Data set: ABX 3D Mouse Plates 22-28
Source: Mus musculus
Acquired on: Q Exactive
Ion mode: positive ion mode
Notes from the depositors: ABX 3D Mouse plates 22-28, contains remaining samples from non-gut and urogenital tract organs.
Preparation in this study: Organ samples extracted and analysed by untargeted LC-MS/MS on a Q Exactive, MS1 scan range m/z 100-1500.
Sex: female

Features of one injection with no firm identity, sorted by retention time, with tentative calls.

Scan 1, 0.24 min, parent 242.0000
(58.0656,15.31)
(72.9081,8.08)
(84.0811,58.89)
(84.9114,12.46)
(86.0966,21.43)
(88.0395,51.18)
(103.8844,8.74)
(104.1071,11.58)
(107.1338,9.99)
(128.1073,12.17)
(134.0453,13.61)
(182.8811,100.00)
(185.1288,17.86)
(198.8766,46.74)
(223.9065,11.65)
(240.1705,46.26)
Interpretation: No annotation.

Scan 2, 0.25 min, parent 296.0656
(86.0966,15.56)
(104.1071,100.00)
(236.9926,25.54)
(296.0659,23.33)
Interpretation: Likely Glycero-3-phosphocholine, C[N+](C)(C)CCOP(=O)([O-])OCC(O)CO (C8H20NO6P, [M+K]+). Class: Glycerophospholipids.
Peak assignments: 86.0966 C5H12N+; 104.1071 C5H14NO+ choline; 236.9926 C5H11KO6P+ loss of C3H9N; 296.0659 precursor
Chance of each structure for C8H20NO6P [M+K]+: Glycero-3-phosphocholine, C[N+](C)(C)CCOP(=O)([O-])OCC(O)CO 0.87; not listed 0.13

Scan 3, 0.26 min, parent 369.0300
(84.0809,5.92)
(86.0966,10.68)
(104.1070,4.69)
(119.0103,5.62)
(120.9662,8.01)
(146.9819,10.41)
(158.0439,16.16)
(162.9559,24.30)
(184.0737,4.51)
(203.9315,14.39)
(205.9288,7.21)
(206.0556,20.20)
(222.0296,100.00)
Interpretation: Fragments with one fitting formula: 86.0966 C5H12N+, 84.0809 C5H10N+.

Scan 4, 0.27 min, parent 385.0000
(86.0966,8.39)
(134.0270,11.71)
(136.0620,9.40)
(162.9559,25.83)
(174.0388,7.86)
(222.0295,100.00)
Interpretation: Fragments with one fitting formula: 136.0620 C5H6N5+, 86.0966 C5H12N+.

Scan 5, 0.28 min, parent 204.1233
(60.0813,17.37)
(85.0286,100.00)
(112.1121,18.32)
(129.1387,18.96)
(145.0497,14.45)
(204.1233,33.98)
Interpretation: Tentatively Acetylcarnitine, CC(=O)OC(CC(=O)O)C[N+](C)(C)C or a related isomer (C9H18NO4, [M]+).
Peak assignments: 60.0813 C3H10N+; 85.0286 C4H5O2+; 112.1121 C7H14N+ loss of C2H4O4; 145.0497 C6H9O4+ loss of C3H9N; 204.1233 precursor
Chance of each structure for C9H18NO4 [M+H]+: Acetylcarnitine, CC(=O)OC(CC(=O)O)C[N+](C)(C)C 0.30; not listed 0.70

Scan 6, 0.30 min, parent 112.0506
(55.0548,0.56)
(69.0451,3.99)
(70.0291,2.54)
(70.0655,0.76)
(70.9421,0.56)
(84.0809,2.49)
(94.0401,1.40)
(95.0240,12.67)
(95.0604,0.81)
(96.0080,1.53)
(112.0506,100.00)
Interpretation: Likely Cytosine, N=c1ccnc(O)[nH]1 (C4H5N3O, [M+H]+).
Peak assignments: 69.0451 C3H5N2+ loss of HNCO; 70.0291 C3H4NO+ loss of CH2N2; 94.0401 C4H4N3+ loss of H2O; 95.0240 C4H3N2O+ loss of NH3; 112.0506 precursor
Chance of each structure for C4H5N3O [M+H]+: Cytosine, N=c1ccnc(O)[nH]1 0.72; Isocytosine, Nc1nc(=O)cc[nH]1 0.04; not listed 0.24

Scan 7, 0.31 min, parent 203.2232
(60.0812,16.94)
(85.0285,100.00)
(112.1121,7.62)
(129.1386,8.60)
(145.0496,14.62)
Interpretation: The ion is C10H27N4+. Some main peaks are unassigned, so the spectrum may be mixed.

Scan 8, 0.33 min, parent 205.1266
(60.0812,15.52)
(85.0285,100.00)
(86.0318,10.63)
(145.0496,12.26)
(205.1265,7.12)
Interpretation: The ion is C9H18NO4+. The selected precursor is its M+1 isotope peak.
